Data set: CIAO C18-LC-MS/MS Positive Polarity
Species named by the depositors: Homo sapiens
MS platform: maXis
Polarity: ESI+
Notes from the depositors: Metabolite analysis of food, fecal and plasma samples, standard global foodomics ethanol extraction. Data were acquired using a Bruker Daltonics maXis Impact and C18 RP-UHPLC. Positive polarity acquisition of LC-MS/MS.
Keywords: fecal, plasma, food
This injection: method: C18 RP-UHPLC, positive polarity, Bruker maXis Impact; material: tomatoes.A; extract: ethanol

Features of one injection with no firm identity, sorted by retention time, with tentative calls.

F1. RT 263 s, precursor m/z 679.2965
166.0867	43	C9H12NO2+
204.0653	29	C11H10NO3+
315.1344	25	C17H19N2O4+
325.1188	48	C18H17N2O4+
337.1187	100	C19H17N2O4+
464.2173	50	C26H30N3O5+
490.1974	97	C27H28N3O6+ (C8H15NO4 lost)
491.1994	35
522.2234	46	C28H32N3O7+ (C7H11NO3 lost)
647.2697	26	C34H39N4O9+ (CH4O lost)
-> Tentatively Hv-NCC-1, COC(=O)C1C(=O)c2c([nH]c(Cc3[nH]c(C=O)c(C)c3CCO)c2C)C1c1[nH]c(CC2NC(=O)C(C(O)CO)=C2C)c(C)c1CCC(=O)O (C35H42N4O10, [M+H]+). (p = 0.69).
Ranked candidates for C35H42N4O10 [M+H]+: Hv-NCC-1, COC(=O)C1C(=O)c2c([nH]c(Cc3[nH]c(C=O)c(C)c3CCO)c2C)C1c1[nH]c(CC2NC(=O)C(C(O)CO)=C2C)c(C)c1CCC(=O)O, p=69% | other, p=31%

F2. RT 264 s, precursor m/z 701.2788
345.1451	22
469.2057	8
486.2007	19
512.1818	14
513.1923	15
514.1975	10
669.2530	100	C34H38N4NaO9+ (CH4O lost)
670.2583	37
671.2610	12
701.2796	65	precursor
-> Tentatively Hv-NCC-1, COC(=O)C1C(=O)c2c([nH]c(Cc3[nH]c(C=O)c(C)c3CCO)c2C)C1c1[nH]c(CC2NC(=O)C(C(O)CO)=C2C)c(C)c1CCC(=O)O (C35H42N4O10, [M+Na]+). Likely class: Tetrapyrroles and derivatives. (p = 0.69).
Ranked candidates for C35H42N4O10 [M+Na]+: Hv-NCC-1, COC(=O)C1C(=O)c2c([nH]c(Cc3[nH]c(C=O)c(C)c3CCO)c2C)C1c1[nH]c(CC2NC(=O)C(C(O)CO)=C2C)c(C)c1CCC(=O)O, p=69% | other, p=31%

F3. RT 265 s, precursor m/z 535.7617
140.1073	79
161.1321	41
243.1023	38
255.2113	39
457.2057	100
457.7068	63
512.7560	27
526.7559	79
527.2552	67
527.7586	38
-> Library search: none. Formula: undetermined. Small ions: 161.1321 C12H17+, 140.1073 C8H14NO+.

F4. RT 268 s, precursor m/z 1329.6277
163.0603	28	C6H11O5+
295.1032	27	C11H19O9+
325.1136	17	C12H21O10+
399.3262	15	C27H43O2+
415.3208	90	C27H43O3+
416.3241	26
417.3362	100	C27H45O3+
418.3408	30
577.3739	20
579.3893	38
-> Best ion formula, uncertain: C61H101O31+. (p = 0.53)

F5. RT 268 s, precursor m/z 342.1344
123.0791	4
147.0444	7	C9H7O2+ (C10H13NO3 lost)
165.0199	3
177.0549	14	C10H9O3+ (C9H11NO2 lost)
179.0337	6	C9H7O4+ (C10H13NO lost)
193.0515	4
204.0664	6	C11H10NO3+ (C8H10O2 lost)
205.0504	100	C11H9O4+ (C8H11NO lost)
206.0533	12
222.0755	28	C11H12NO4+ (C8H8O lost)
-> [M+H]+ of C19H19NO5, probably O=C1CC(c2ccc(O)cc2)Oc2cc(O)c(C3CCCN3)c(O)c21. (p = 0.76).
Ranked candidates for C19H19NO5 [M+H]+: O=C1CC(c2ccc(O)cc2)Oc2cc(O)c(C3CCCN3)c(O)c21, p=76% | other, p=24%

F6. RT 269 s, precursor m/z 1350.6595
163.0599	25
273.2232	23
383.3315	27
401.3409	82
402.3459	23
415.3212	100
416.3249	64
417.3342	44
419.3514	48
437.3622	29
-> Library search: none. Formula: undetermined.

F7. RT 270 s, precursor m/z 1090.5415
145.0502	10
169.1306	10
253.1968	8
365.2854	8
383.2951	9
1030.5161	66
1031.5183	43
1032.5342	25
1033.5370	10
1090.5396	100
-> Ion C52H84NO23+, likely [M+H]+ of C52H83NO23; structure open.

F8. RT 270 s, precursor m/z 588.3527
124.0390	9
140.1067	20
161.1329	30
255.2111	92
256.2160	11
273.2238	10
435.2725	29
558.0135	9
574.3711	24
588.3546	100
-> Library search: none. Formula: undetermined. Small ions: 161.1329 C12H17+.

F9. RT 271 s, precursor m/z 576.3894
114.0920	2	C6H12NO+
147.1172	2	C11H15+
157.1016	3	C12H13+
253.1952	10	C19H25+
254.1988	3
271.2066	4	C19H27O+
433.2574	2	C25H37O6+ (C8H17NO lost)
558.3792	9	C33H52NO6+ (H2O lost)
559.3818	4
576.3893	100	precursor
-> Tentatively 3beta-{O-glucopyranosyloxy}-22alphaN-spirosol-5-ene, CC1CCC2(NC1)OC1CC3C4CC=C5CC(OC6OC(CO)C(O)C(O)C6O)CCC5(C)C4CCC3(C)C1C2C or a related isomer (C33H53NO7, [M+H]+). Likely class: Steroids and steroid derivatives. (p = 0.56).
Ranked candidates for C33H53NO7 [M+H]+: 3beta-{O-glucopyranosyloxy}-22alphaN-spirosol-5-ene, CC1CCC2(NC1)OC1CC3C4CC=C5CC(OC6OC(CO)C(O)C(O)C6O)CCC5(C)C4CCC3(C)C1C2C, p=56% | other, p=44%

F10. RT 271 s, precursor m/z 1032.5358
145.0491	2	C6H9O4+
163.0595	2	C6H11O5+
253.1967	2
396.3270	5	C27H42NO+
397.3188	2
414.3372	10	C27H44NO2+
415.3371	4	C31H43+
576.3900	5	C33H54NO7+
577.3873	2	C37H53O5+
1032.5353	100	precursor
-> Tentatively CC1CC(O)C2C(C)C3C(CC4C5CC=C6CC(OC7OC(CO)C(OC8OC(CO)C(O)C(OC9OCC(O)C(O)C9O)C8OC8OC(CO)C(O)C(O)C8O)C(O)C7O)CCC6(C)C5CCC43C)N2C1 or a related isomer (C50H81NO21, [M+H]+). Likely class: Steroids and steroid derivatives. (p = 0.52).
Ranked candidates for C50H81NO21 [M+H]+: Dehydrotomatine, CC1CCC2(NC1)OC1CC3C4CC=C5CC(OC6OC(CO)C(OC7OC(CO)C(O)C(OC8OCC(O)C(O)C8O)C7OC7OC(CO)C(O)C(O)C7O)C(O)C6O)CCC5(C)C4CCC3(C)C1C2C, p=29% | CC1CCC2(C)C(=NC1)OC1CC3C4CCC5CC(OC6OC(CO)C(OC7OC(CO)C(O)C(OC8OCC(O)C(O)C8O)C7OC7OC(CO)C(O)C(O)C7O)C(O)C6O)CCC5(C)C4CCC3(C)C12, p=9% | CC1CC(O)C2C(C)C3C(CC4C5CC=C6CC(OC7OC(CO)C(OC8OC(CO)C(O)C(OC9OCC(O)C(O)C9O)C8OC8OC(CO)C(O)C(O)C8O)C(O)C7O)CCC6(C)C5CCC43C)N2C1, p=6% | other, p=56%

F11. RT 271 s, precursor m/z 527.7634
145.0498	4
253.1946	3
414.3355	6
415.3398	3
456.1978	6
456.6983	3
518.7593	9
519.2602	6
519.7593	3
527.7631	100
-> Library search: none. Formula: undetermined. Small ions: 145.0498 C6H9O4+.

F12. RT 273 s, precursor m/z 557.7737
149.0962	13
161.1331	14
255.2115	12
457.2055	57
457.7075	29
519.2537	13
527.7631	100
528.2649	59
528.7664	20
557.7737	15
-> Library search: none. Formula: undetermined. Neutral losses: CH2O to 527.7631. Small ions: 161.1331 C12H17+, 149.0962 C10H13O+.

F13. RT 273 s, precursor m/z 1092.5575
145.0502	7	C6H9O4+
163.0604	10	C6H11O5+
255.2108	7	C19H27+
273.2216	11	C19H29O+
474.3579	6	C29H48NO4+
579.3898	7
1032.5358	82	C50H82NO21+ (C2H4O2 lost)
1033.5380	48
1034.5439	16
1092.5564	100	precursor
-> Best ion formula, uncertain: C52H86NO23+. (p = 0.53).
Ranked candidates for C52H85NO23 [M+H]+: CC(=O)OC1CC(C)CNC12OC1CC3C4CCC5CC(OC6OC(CO)C(OC7OC(CO)C(O)C(OC8OCC(O)C(O)C8O)C7OC7OC(CO)C(O)C(O)C7O)C(O)C6O)CCC5(C)C4CCC3(C)C1C2C, p=40% | other, p=60%

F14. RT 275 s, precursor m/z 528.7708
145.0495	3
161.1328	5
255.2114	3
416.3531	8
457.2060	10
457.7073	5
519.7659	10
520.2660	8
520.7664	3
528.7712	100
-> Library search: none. Formula: undetermined. Small ions: 161.1328 C12H17+.

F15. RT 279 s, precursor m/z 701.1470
163.0385	62	C9H7O3+
164.0394	11
185.0206	18	C9H6NaO3+
341.0657	13	C18H13O7+
359.0733	14	C16H16NaO8+
377.0858	32
521.1049	47	C25H22NaO11+ (C9H8O4 lost)
539.1161	100	C25H24NaO12+ (C9H6O3 lost)
540.1185	23
701.1482	83	precursor
-> Tentatively 3,4,5-tricaffeoylquinic acid, O=C(C=Cc1ccc(O)c(O)c1)OC1CC(O)(C(=O)O)CC(OC(=O)C=Cc2ccc(O)c(O)c2)C1OC(=O)C=Cc1ccc(O)c(O)c1 (C34H30O15, [M+Na]+). Likely class: Organooxygen compounds. (p = 0.51).
Ranked candidates for C34H30O15 [M+Na]+: 3,4,5-tricaffeoylquinic acid, O=C(C=Cc1ccc(O)c(O)c1)OC1CC(O)(C(=O)O)CC(OC(=O)C=Cc2ccc(O)c(O)c2)C1OC(=O)C=Cc1ccc(O)c(O)c1, p=51% | 1,3,5-Tricaffeoylquinic acid, O=C(C=Cc1ccc(O)c(O)c1)OC1CC(OC(=O)C=Cc2ccc(O)c(O)c2)(C(=O)O)CC(OC(=O)C=Cc2ccc(O)c(O)c2)C1O, p=11% | O=C(C=Cc1ccc(O)c(O)c1)OC1CC(OC(=O)C=Cc2ccc(O)c(O)c2)(C(=O)O)CC(O)C1OC(=O)C=Cc1ccc(O)c(O)c1, p=5% | O=C(C=Cc1ccc(O)c(O)c1)OC1CCC(O)(C(=O)O)C(OC(=O)C=Cc2ccc(O)c(O)c2)C1OC(=O)C=Cc1ccc(O)c(O)c1, p=5% | other, p=28%
